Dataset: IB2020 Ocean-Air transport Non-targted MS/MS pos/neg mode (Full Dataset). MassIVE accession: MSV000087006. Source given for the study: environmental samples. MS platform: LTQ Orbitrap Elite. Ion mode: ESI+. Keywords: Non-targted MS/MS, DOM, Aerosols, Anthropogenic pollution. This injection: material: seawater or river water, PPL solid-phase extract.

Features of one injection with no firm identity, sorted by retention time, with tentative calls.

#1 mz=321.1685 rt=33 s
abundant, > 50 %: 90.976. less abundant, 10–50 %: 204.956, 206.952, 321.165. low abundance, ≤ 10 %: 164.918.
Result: Tentative composition C18H25O5+. Another ion of the same compound would help confirm this.

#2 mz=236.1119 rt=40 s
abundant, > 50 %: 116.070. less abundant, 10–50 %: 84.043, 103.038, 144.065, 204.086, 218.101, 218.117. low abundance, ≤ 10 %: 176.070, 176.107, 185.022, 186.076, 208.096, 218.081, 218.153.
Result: Likely formula C9H17NO6 ([M+H]+, ion C9H18NO6+). A better scan would help confirm this. Estimated probability 0.80.
Peaks:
  84.043 C4H6NO+
  103.038 C4H7O3+
  116.070 C5H10NO2+
  144.065 C6H10NO3+ (C3H8O3 lost)
  204.086 C8H14NO5+ (CH4O lost)
  218.101 C9H16NO5+ (H2O lost)
Candidates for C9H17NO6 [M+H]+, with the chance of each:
  O=C(O)CCCC(NCC(O)CO)C(=O)O (5%)
  CC(NC(CCCC(=O)O)C(=O)O)C(O)O (5%)
  Methyl 2-acetamido-2-deoxy-glucopyranoside, COC1OC(CO)C(O)C(O)C1NC(C)=O (3%)
  not listed (87%)

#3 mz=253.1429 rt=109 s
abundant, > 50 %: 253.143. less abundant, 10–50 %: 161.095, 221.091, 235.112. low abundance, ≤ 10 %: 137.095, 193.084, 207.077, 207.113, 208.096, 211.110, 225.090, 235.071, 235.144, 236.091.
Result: Tentative composition C14H21O4+. Estimated probability 0.60.
Peaks:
  137.095 C9H13O+
  161.095 C11H13O+ (C3H8O3 lost)
  193.084 C11H13O3+ (C3H8O lost)
  253.143 precursor
